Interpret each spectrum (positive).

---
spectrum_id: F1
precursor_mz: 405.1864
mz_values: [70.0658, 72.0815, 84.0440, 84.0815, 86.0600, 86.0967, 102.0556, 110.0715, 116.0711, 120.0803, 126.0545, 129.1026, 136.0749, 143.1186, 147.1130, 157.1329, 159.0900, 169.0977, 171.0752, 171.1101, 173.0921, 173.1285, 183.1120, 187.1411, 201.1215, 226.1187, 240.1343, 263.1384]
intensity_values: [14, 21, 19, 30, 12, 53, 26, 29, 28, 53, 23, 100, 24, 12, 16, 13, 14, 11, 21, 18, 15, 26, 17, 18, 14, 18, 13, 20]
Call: Small ions: 143.1186 C7H15N2O+, 129.1026 C6H13N2O+, 120.0803 C8H10N+, 116.0711 C5H10NO2+, 102.0556 C4H8NO2+, 86.0967 C5H12N+, 86.0600 C4H8NO+, 84.0815 C5H10N+, 84.0440 C4H6NO+, 72.0815 C4H10N+, 70.0658 C4H8N+. Elutes at 3.2 min.

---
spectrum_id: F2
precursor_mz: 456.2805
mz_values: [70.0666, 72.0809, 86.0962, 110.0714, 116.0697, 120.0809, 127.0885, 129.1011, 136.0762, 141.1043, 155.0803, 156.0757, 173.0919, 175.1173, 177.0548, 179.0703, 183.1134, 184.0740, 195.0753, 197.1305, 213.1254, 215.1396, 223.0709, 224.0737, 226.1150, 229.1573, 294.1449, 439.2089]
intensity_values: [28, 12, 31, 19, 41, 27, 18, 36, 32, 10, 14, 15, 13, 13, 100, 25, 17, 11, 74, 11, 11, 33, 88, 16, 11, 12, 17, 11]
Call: C21H38N5O6+; most likely C21H37N5O6 as [M+H]+. No structure assigned. A better scan would help confirm this. Estimated probability 0.83. Elutes at 3.3 min.
Annotated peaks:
  72.0809 C4H10N+
  86.0962 C5H12N+
  110.0714 C5H8N3+
  116.0697 C5H10NO2+
  120.0809 C8H10N+
  136.0762 C8H10NO+
  155.0803 C5H9N5O+•
  173.0919 C7H13N2O3+
  177.0548 C10H9O3+
  179.0703 C10H11O3+
  183.1134 C9H15N2O2+
  213.1254 C13H15N3+•
  215.1396 C10H19N2O3+
  223.0709 C10H11N2O4+
  226.1150 C5H16N5O5+
  294.1449 C14H20N3O4+

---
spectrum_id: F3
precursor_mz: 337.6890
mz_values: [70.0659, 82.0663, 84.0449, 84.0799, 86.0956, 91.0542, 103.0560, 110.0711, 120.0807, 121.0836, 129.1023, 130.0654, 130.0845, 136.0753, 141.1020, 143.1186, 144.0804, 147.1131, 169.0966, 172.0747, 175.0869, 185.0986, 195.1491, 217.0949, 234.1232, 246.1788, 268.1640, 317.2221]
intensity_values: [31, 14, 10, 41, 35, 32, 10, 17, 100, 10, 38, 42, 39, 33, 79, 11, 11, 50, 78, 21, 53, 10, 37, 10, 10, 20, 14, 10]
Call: Small ions: 130.0654 C9H8N+, 120.0807 C8H10N+, 110.0711 C5H8N3+, 91.0542 C7H7+, 86.0956 C5H12N+, 84.0799 C5H10N+, 84.0449 C4H6NO+, 70.0659 C4H8N+. Elutes at 3.3 min.

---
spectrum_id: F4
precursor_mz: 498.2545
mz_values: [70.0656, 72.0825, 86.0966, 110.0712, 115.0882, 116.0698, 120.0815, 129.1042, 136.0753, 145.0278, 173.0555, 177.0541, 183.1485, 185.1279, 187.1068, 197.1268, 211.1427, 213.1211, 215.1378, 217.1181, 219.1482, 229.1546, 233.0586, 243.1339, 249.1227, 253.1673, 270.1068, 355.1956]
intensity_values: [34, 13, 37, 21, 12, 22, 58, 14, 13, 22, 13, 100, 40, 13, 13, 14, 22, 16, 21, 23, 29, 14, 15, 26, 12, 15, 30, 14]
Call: Ion formula probably C22H36N5O8+. Estimated probability 0.54. Elutes at 3.5 min.
Annotated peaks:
  70.0656 C4H8N+
  86.0966 C5H12N+
  110.0712 C5H8N3+
  116.0698 C5H10NO2+
  120.0815 C8H10N+
  136.0753 C8H10NO+
  145.0278 C9H5O2+
  173.0555 C6H9N2O4+
  177.0541 C10H9O3+
  183.1485 C10H19N2O+
  185.1279 C9H17N2O2+
  197.1268 C8H15N5O+•
  211.1427 C9H17N5O+•
  213.1211 C8H15N5O2+•
  217.1181 C9H17N2O4+
  219.1482 C13H19N2O+
  229.1546 C11H21N2O3+
  243.1339 C11H19N2O4+
  249.1227 C13H17N2O3+
  270.1068 C11H16N3O5+

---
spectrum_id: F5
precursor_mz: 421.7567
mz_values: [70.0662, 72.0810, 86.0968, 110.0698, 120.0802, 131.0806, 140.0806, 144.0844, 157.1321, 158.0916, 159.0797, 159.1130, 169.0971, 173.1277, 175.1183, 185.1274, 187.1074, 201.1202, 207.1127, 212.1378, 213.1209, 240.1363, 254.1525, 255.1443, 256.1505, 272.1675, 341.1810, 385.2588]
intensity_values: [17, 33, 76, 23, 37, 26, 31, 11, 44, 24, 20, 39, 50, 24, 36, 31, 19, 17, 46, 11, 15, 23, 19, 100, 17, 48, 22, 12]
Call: Small ions: 158.0916 C6H12N3O2+, 131.0806 C5H11N2O2+, 120.0802 C8H10N+, 86.0968 C5H12N+, 72.0810 C4H10N+. Elutes at 3.6 min.

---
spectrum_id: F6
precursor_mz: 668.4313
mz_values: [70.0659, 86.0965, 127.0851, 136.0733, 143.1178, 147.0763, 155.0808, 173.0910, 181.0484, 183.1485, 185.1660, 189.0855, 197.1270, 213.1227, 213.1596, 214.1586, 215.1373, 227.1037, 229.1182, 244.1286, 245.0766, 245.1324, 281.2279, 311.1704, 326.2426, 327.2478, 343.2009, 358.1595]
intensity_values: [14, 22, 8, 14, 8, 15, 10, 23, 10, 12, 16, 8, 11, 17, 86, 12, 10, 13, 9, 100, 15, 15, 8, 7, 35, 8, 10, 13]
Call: Small ions: 147.0763 C5H11N2O3+, 86.0965 C5H12N+, 70.0659 C4H8N+. Elutes at 3.8 min.

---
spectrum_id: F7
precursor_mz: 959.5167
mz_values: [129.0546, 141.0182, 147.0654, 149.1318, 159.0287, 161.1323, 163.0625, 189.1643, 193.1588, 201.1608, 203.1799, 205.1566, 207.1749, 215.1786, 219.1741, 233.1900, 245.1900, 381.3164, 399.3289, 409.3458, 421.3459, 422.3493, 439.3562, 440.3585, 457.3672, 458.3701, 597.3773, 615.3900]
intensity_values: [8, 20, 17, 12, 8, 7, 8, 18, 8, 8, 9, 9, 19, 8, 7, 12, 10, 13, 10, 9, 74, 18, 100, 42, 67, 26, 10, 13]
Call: Tentatively CC1OC(OC2C(OC3C(OC4CCC5(C)C(CCC6(C)C5CC=C5C7CC(C)(CO)CC(O)C7(C)CCC56C)C4(C)CO)OC(C(=O)O)C(O)C3O)OC(CO)C(O)C2O)C(O)C(O)C1O or a related isomer (C48H78O19, [M+H]+). Estimated probability 0.53. Elutes at 4.9 min.
Annotated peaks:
  129.0546 C6H9O3+
  141.0182 C6H5O4+
  147.0654 C6H11O4+
  149.1318 C11H17+
  159.0287 C6H7O5+
  161.1323 C12H17+
  189.1643 C14H21+
  193.1588 C13H21O+
  203.1799 C15H23+
  207.1749 C14H23O+
  215.1786 C16H23+
  219.1741 C15H23O+
  233.1900 C16H25O+
  245.1900 C17H25O+
  381.3164 C27H41O+
  409.3458 C29H45O+
  421.3459 C30H45O+
  439.3562 C30H47O2+
  457.3672 C30H49O3+
  597.3773 C36H53O7+
  615.3900 C36H55O8+
Chance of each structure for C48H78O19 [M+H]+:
  0.26 CC1OC(OC2C(OC3C(OC4CCC5(C)C(CCC6(C)C5CC=C5C7CC(C)(CO)CC(O)C7(C)CCC56C)C4(C)CO)OC(C(=O)O)C(O)C3O)OC(CO)C(O)C2O)C(O)C(O)C1O
  0.11 soyasaponin A3, CC1OC(OC2C(OC3C(OC4CCC5(C)C(CCC6(C)C5CC=C5C7CC(C)(C)C(O)C(O)C7(C)CCC56C)C4(C)CO)OC(C(=O)O)C(O)C3O)OC(CO)C(O)C2O)C(O)C(O)C1O
  0.05 CC1OC(OC2C(OC3C(OC4CCC5(C)C(CCC6(C)C5CC=C5C7CC(C)(CO)C(C)C(O)C7(C)CCC56C)C4CO)OC(C(=O)O)C(O)C3O)OC(CO)C(O)C2O)C(O)C(O)C1O
  0.58 not listed

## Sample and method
Organism or sample type: Acinonyx jubatus
Acquired on: maXis
Study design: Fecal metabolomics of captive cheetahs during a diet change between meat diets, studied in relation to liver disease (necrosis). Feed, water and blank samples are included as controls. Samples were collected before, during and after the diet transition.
Health: unhealthy
Material: feces
Time: Day 1
Method: C18 positive ESI maXis
Study: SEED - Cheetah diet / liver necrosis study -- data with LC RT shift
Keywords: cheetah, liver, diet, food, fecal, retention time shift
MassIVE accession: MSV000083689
